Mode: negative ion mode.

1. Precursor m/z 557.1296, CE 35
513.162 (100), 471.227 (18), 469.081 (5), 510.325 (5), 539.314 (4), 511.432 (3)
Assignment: Tentative composition C27H25O13-. A better scan would help confirm this. Some main peaks are unassigned, so the spectrum may be mixed. It comes off at 3343 s.

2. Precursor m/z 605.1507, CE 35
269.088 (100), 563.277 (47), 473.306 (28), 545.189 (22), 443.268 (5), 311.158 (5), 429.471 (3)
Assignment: Ion C28H29O15-, likely [M-H]- of C28H30O15; structure open. A better scan would help confirm this. Estimated probability 0.93. It comes off at 3244 s.
Chance of each structure for C28H30O15 [M-H]-: 6''-Acetylapiin, CC(=O)OCC1OC(Oc2cc(O)c3c(=O)cc(-c4ccc(O)cc4)oc3c2)C(OC2OCC(O)(CO)C2O)C(O)C1O: 0.14 | not listed: 0.86

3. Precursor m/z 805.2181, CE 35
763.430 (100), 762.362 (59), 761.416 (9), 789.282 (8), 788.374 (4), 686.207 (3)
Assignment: Tentative composition C37H41O20-. A better scan would help confirm this. Some main peaks are unassigned, so the spectrum may be mixed. It comes off at 3262 s.

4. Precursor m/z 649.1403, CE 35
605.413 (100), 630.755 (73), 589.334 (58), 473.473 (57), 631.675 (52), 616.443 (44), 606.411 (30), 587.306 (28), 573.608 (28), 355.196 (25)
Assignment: Tentative composition C29H29O17-. Some main peaks are unassigned, so the spectrum may be mixed. It comes off at 3293 s.

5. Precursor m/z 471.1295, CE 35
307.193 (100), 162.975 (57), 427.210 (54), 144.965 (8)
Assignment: Composition C24H23O10-; not identified further. A better scan would help confirm this. Some main peaks are unassigned, so the spectrum may be mixed. It comes off at 3315 s.

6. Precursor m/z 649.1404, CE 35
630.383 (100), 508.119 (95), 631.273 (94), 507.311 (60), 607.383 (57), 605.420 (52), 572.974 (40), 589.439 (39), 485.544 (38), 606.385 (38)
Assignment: Tentative composition C29H29O17-. Some main peaks are unassigned, so the spectrum may be mixed. It comes off at 3243 s.

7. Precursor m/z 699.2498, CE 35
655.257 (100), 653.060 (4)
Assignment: Formula candidates: C25H48O20P- (72% of fragment height). It comes off at 3302 s.

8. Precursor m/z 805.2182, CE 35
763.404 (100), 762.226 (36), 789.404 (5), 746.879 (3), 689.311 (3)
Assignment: Tentative composition C37H41O20-. A better scan would help confirm this. Some main peaks are unassigned, so the spectrum may be mixed. It comes off at 3265 s.

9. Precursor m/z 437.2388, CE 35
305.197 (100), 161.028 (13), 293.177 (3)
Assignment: Neutral losses: C5H8O4 to 305.197. Tentative composition C20H37O10-. Estimated probability 0.66. It comes off at 3278 s.

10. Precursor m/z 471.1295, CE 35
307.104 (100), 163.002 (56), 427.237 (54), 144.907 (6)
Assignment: Composition C24H23O10-; not identified further. A better scan would help confirm this. Some main peaks are unassigned, so the spectrum may be mixed. It comes off at 3317 s.

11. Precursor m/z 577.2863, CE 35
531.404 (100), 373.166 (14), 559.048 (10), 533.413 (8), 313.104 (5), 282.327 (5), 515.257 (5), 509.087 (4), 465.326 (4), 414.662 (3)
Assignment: Tentative composition C27H45O13-. A better scan would help confirm this. Some main peaks are unassigned, so the spectrum may be mixed. It comes off at 3253 s.

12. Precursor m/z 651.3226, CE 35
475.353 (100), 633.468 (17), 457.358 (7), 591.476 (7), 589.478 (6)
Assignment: Formula candidates: C38H46F3N2O2S- (58% of fragment height). It comes off at 3246 s.

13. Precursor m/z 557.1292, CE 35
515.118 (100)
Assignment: Neutral losses: C2H2O to 515.118. Formula candidates: C27H25O13- (60% of fragment height). If right, neutral C27H26O13, [M-H]-. It comes off at 3328 s.

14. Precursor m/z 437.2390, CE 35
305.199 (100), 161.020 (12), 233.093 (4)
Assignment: Formula candidates: C21H33N4O6- (91% of fragment height). It comes off at 3278 s.

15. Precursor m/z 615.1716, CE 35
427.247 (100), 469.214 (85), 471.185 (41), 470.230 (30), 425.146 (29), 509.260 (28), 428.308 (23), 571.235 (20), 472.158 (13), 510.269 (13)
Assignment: Composition C30H31O14-; not identified further. A better scan would help confirm this. Some main peaks are unassigned, so the spectrum may be mixed. It comes off at 3323 s.

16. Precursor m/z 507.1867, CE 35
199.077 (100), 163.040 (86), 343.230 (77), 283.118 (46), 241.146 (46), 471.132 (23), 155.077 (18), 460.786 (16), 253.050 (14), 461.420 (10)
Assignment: Tentative composition C25H31O11-. Estimated probability 0.69. It comes off at 3248 s.

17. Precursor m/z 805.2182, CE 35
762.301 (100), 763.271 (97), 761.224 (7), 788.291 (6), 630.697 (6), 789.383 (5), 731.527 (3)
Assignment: Tentative composition C37H41O20-. A better scan would help confirm this. Some main peaks are unassigned, so the spectrum may be mixed. It comes off at 3263 s.

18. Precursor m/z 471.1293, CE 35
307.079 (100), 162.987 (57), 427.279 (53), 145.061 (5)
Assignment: Composition C24H23O10-; not identified further. A better scan would help confirm this. It comes off at 3314 s.

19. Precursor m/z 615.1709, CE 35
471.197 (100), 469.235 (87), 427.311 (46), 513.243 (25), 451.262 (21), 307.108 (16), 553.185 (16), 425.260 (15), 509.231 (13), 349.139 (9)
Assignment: Composition C30H31O14-; not identified further. A better scan would help confirm this. Some main peaks are unassigned, so the spectrum may be mixed. It comes off at 3345 s.

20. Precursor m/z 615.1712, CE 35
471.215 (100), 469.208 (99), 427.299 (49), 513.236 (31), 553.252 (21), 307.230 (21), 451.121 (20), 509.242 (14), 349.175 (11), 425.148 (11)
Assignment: Composition C30H31O14-; not identified further. A better scan would help confirm this. Some main peaks are unassigned, so the spectrum may be mixed. It comes off at 3341 s.

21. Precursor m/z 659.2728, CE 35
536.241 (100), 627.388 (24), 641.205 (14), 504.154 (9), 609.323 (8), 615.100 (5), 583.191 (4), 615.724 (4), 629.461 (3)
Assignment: Formula candidates: C35H39N4O9- (32% of fragment height). It comes off at 3273 s.

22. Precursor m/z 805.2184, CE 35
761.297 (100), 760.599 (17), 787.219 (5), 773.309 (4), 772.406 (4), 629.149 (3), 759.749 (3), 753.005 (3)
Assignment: Tentative composition C37H41O20-. A better scan would help confirm this. Some main peaks are unassigned, so the spectrum may be mixed. It comes off at 3279 s.

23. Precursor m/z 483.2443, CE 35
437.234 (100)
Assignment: Tentative composition C21H39O12-. Another ion of the same compound would help confirm this. It comes off at 3256 s.

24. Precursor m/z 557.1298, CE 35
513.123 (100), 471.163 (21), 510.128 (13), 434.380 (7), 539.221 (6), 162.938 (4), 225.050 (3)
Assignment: Tentative composition C27H25O13-. A better scan would help confirm this. Some main peaks are unassigned, so the spectrum may be mixed. It comes off at 3345 s.

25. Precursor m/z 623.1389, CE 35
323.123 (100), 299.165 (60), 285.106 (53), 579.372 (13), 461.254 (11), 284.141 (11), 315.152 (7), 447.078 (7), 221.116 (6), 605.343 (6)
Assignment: Composition C31H27O14-; not identified further. A better scan would help confirm this. Some main peaks are unassigned, so the spectrum may be mixed. It comes off at 3285 s.

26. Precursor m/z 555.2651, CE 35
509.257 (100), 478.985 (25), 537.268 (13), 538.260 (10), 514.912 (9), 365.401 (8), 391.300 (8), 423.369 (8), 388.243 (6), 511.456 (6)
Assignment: Formula candidates: C28H43O9S- (40% of fragment height). It comes off at 3334 s.

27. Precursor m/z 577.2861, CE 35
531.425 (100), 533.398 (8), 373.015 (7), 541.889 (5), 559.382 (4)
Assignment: Tentative composition C27H45O13-. A better scan would help confirm this. Some main peaks are unassigned, so the spectrum may be mixed. It comes off at 3255 s.

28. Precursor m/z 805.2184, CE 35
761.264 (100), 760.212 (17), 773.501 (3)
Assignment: Tentative composition C37H41O20-. A better scan would help confirm this. Some main peaks are unassigned, so the spectrum may be mixed. It comes off at 3277 s.

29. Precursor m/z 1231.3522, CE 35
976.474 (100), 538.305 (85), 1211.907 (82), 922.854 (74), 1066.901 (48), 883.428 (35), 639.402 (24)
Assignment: Tentative composition C60H63O28-. Another ion of the same compound would help confirm this. Some main peaks are unassigned, so the spectrum may be mixed. It comes off at 3346 s.

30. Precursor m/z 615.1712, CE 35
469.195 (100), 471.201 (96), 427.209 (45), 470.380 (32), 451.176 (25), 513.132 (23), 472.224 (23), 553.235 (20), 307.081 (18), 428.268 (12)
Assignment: Composition C30H31O14-; not identified further. A better scan would help confirm this. Some main peaks are unassigned, so the spectrum may be mixed. It comes off at 3342 s.

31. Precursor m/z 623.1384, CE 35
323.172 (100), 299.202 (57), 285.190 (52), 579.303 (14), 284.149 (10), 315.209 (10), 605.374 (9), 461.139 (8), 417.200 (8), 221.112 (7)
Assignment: Composition C31H27O14-; not identified further. A better scan would help confirm this. It comes off at 3288 s.

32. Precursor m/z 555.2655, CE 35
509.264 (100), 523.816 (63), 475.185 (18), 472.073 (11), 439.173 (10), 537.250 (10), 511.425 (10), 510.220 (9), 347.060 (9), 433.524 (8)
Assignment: Tentative composition C24H43O14-. It comes off at 3332 s.

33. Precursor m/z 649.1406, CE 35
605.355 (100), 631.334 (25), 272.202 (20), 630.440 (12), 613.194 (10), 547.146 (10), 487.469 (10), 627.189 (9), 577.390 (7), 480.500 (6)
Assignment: Tentative composition C29H29O17-. Some main peaks are unassigned, so the spectrum may be mixed. It comes off at 3332 s.

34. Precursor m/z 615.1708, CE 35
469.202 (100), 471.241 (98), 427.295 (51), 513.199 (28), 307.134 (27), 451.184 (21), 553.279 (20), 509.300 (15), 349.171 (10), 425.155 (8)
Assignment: Composition C30H31O14-; not identified further. A better scan would help confirm this. Some main peaks are unassigned, so the spectrum may be mixed. It comes off at 3343 s.

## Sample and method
Listed for the study as a whole: Petroselinum crispum, blank sample
MS platform: LTQ-FT (Thermo Fisher Scientific)
This injection: treatment: cultivation shelf grown; organism: Petroselinum crispum; tissue: shoot
Study: LC-MS analysis of parsley
Repository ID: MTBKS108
